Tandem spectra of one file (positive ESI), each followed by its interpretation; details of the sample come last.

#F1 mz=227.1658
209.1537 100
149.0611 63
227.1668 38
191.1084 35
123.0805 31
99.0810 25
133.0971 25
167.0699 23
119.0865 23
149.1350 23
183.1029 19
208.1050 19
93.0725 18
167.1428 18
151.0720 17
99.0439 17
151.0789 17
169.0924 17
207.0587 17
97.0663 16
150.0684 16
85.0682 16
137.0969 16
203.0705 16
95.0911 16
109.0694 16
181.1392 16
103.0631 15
Tentative composition C13H23O3+. Much of the strong signal is not assigned to this ion. tR 166 s.

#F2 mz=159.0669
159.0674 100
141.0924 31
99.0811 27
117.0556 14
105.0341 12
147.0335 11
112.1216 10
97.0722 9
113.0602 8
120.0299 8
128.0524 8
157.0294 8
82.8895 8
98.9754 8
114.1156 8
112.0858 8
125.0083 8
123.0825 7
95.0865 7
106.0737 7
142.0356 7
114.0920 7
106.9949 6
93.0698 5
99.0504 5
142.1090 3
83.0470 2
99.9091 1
Losses from the precursor: C2H2O to 117.0556, CH2O2 to 113.0602, 3 H2O to 105.0341. By mass alone: 117.0556 C5H9O3+. No formula scored well. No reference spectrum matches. tR 166 s.

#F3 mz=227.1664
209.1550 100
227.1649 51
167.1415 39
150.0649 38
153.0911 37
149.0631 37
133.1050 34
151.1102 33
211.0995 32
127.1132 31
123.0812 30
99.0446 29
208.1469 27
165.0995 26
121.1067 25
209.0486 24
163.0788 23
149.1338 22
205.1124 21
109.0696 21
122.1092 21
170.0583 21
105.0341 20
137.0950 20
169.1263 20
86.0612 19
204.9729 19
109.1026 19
Tentative composition C13H23O3+. tR 168 s.

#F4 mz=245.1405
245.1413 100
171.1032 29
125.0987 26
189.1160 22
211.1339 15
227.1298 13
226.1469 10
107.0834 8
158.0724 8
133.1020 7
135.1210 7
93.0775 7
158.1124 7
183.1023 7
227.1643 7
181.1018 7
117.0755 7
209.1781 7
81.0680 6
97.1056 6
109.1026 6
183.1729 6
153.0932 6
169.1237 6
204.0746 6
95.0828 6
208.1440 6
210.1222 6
Tentative composition C12H21O5+. tR 172 s.

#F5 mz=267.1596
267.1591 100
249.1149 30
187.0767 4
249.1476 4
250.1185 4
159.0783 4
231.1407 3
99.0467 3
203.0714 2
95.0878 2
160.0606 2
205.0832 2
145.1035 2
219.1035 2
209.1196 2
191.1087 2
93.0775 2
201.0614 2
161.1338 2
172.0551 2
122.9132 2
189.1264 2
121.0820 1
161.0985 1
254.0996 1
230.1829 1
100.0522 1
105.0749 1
Tentative composition C15H23O4+. This scan alone may not settle the call. tR 173 s.

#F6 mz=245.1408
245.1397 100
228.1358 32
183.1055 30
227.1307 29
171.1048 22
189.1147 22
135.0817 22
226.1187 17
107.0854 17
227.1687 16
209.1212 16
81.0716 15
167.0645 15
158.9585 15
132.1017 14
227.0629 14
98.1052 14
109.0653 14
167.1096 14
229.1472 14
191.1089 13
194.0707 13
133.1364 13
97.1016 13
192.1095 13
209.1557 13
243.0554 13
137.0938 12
Tentative composition C12H21O5+. This scan alone may not settle the call. tR 173 s.

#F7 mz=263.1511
245.1410 100 C12H21O5+ (H2O lost)
227.1309 78 C12H19O4+ (2 H2O lost)
125.0975 30 C8H13O+ (C4H10O5 lost)
171.1032 27 C9H15O3+ (C3H8O3 lost)
189.1147 26 C9H17O4+ (C3H6O2 lost)
97.1029 20 C7H13+ (C5H10O6 lost)
227.1646 15
228.1342 14
209.1545 11
246.1447 10
190.1187 6
107.0875 5 C8H11+ (C4H12O6 lost)
135.0820 5 C9H11O+ (C3H12O5 lost)
172.1056 5
153.0911 5 C9H13O2+ (C3H10O4 lost)
143.1097 4
109.1033 3
151.1133 3
98.1062 3
125.1189 3
99.0446 2
191.1459 2
228.1737 2
A weak lead: MG 9:1;O2, C12H22O6, [M+H]+. tR 177 s.

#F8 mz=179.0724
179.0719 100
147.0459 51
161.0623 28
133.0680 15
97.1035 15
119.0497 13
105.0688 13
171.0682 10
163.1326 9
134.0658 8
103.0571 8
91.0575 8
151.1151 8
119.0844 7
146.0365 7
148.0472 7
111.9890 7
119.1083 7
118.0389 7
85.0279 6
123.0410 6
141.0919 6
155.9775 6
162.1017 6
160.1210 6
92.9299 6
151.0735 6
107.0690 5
Likely formula C10H10O3 ([M+H]+, ion C10H11O3+). tR 178 s.

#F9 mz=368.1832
236.1414 100 C12H18N3O2+ (C5H8O4 lost)
218.1295 30 C12H16N3O+ (C5H10O5 lost)
368.1822 16 C17H26N3O6+ (precursor)
237.1440 13
366.1389 7
209.1572 6 C13H21O2+ (C4H5N3O4 lost)
191.1468 5
219.1364 5 C9H19N2O4+ (C8H7NO2 lost)
175.0759 4
155.1073 4
225.1110 4
238.1465 3
221.1173 3
366.1944 3
349.1827 3
133.0699 3
132.1039 3
264.1019 3
203.1074 3
112.0900 2
121.0406 2
331.1599 2
296.1252 2
365.1473 2
152.1113 2
352.2234 2
174.0720 2
119.0887 2
Tentative composition C17H26N3O6+. This scan alone may not settle the call. tR 180 s.
Ranked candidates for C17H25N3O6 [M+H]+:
- CCCCCC(O)c1cnc2ccn(C3OC(CO)C(O)C3O)c(=O)n12 (in silico) 0.10
- something else 0.90

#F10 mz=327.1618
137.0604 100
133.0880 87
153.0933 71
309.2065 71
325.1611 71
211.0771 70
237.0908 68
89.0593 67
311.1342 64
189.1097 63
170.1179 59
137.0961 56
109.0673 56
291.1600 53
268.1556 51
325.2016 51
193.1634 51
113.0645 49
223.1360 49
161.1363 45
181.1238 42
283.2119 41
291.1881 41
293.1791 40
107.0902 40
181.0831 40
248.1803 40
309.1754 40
Tentative composition C20H23O4+. Much of the strong signal is not assigned to this ion. tR 181 s.

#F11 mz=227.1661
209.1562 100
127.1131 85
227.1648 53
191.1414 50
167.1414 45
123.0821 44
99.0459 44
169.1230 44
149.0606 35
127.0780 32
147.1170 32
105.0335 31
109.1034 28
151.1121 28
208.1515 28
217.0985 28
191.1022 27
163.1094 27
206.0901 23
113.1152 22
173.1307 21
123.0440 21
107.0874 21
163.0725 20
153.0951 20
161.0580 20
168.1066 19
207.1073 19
Composition C13H23O3+; not identified further. tR 182 s.

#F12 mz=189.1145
189.1138 100 C9H17O4+ (precursor)
171.1035 55 C9H15O3+ (H2O lost)
125.0983 28 C8H13O+ (CH2O2 + H2O lost)
97.1034 23 C7H13+ (C2H4O4 lost)
143.1082 16 C8H15O2+ (CH2O2 lost)
99.0824 15 C6H11O+ (C3H6O3 lost)
107.0869 10 C8H11+ (CH6O4 lost)
172.1064 10
135.0820 7 C9H11O+ (3 H2O lost)
153.0922 5 C9H13O2+ (2 H2O lost)
126.1028 3
123.0894 2
101.0979 2
145.1033 2
83.0774 2
118.0647 2
136.8409 2
95.0885 2
101.0588 2
145.0267 2
153.1299 2
136.0908 2
83.0942 2
105.0727 2
107.1059 2
115.1112 2
99.1039 2
149.9536 2
Tentatively Azelaic acid, O=C(O)CCCCCCCC(=O)O or a related isomer (C9H16O4, [M+H]+). tR 186 s.
Ranked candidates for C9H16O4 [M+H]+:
- Azelaic acid, O=C(O)CCCCCCCC(=O)O 0.34
- something else 0.66

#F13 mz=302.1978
267.1608 100 C15H23O4+ (H2O + NH3 lost)
209.1214 35
268.1657 27
191.1064 16 C12H15O2+ (C3H13NO3 lost)
249.1509 16 C15H21O3+ (2 H2O + NH3 lost)
231.1380 14 C15H19O2+ (H9NO3 lost)
267.1959 9
123.0807 9 C8H11O+ (C7H17NO4 lost)
125.0616 9 C7H9O2+ (C8H19NO3 lost)
163.1170 8
302.1935 8
127.0794 8
205.1279 8
210.1246 8
137.0632 7
141.0948 7
207.1388 7 C13H19O2+ (C2H9NO3 lost)
167.1042 7
99.0456 7 C5H7O2+
153.0929 7 C9H13O2+ (C6H15NO3 lost)
167.1415 7
212.0833 7
269.1765 7
177.0106 6
145.1022 6 C11H13+ (C4H15NO5 lost)
251.1676 6
284.1856 6 C15H26NO4+ (H2O lost)
192.1110 6
Composition C15H28NO5+; not identified further. This scan alone may not settle the call. tR 188 s.

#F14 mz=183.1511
156.1403 100 C9H18NO+ (HCN lost)
183.1518 73 C10H19N2O+ (precursor)
165.0905 14
157.1438 11
177.9853 11
173.0840 9
171.0657 7
156.0793 7
127.1117 7 C8H15O+ (C2H4N2 lost)
141.0588 7
167.0730 7
163.0751 7
123.1138 6
99.0824 6 C6H11O+ (C4H8N2 lost)
123.0944 6 C7H11N2+ (C3H8O lost)
170.0549 6
98.9893 6
140.0737 6
149.1325 6
160.0028 6
81.0716 6 C6H9+ (C4H10N2O lost)
103.8882 6
97.0624 6
147.0834 6
149.1009 6
123.0827 6 C8H11O+ (C2H8N2 lost)
159.0713 6
159.9685 6
Composition C10H19N2O+; not identified further. This scan alone may not settle the call. tR 188 s.

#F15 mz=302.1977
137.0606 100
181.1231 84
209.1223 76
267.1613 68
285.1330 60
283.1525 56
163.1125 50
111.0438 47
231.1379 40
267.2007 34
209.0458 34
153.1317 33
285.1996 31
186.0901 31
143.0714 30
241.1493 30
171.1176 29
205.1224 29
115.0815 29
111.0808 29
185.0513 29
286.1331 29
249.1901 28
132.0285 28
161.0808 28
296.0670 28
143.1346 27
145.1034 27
Tentative composition C15H28NO5+. tR 190 s.

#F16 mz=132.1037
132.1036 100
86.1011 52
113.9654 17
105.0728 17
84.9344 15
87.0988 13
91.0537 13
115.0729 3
Composition C6H14NO2+; not identified further. This scan alone may not settle the call. tR 192 s.

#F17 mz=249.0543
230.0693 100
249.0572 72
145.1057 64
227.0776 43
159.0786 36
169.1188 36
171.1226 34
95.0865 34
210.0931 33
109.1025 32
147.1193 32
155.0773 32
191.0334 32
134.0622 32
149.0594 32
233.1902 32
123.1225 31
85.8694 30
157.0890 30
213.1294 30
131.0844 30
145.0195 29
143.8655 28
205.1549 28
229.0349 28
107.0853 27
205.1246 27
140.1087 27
Tentative composition C11H14KO4+. Another ion of the same compound would help confirm this. Much of the strong signal is not assigned to this ion. tR 195 s.

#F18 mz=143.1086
143.1091 100 C8H15O2+ (precursor)
125.0975 99 C8H13O+ (H2O lost)
97.1034 70 C7H13+ (CH2O2 lost)
126.1014 31
83.0875 15 C6H11+ (C2H4O2 lost)
107.0856 11 C8H11+ (2 H2O lost)
81.0718 7 C6H9+ (C2H6O2 lost)
91.0062 7
134.0576 6
126.8472 6
97.1289 6
98.1062 6
97.0623 6
91.0574 6
126.9793 5
98.0696 5
127.0488 4
84.0864 4
117.0495 4
127.1250 4
85.0636 4
139.0566 3
Likely formula C8H14O2 ([M+H]+, ion C8H15O2+). This scan alone may not settle the call. tR 198 s.
Ranked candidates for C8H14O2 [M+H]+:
- CCCC1CCCC(=O)O1 0.26
- gamma-Octanolactone, CCCCC1CCC(=O)O1 0.04
- something else 0.70

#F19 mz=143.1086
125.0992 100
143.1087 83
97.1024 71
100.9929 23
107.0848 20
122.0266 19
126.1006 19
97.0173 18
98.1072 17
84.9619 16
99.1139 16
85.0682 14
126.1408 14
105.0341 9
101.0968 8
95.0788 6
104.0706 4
Tentative composition C8H15O2+. tR 200 s.

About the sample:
Sample origin: Homo sapiens
Mass spectrometer: maXis
Preparation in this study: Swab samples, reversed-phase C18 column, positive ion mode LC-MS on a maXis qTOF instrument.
Sample: method: C18 column, positive mode, maXis; material: swab, eye
Study: Surferbiome Morocco
Keywords: surferbiome, americangut
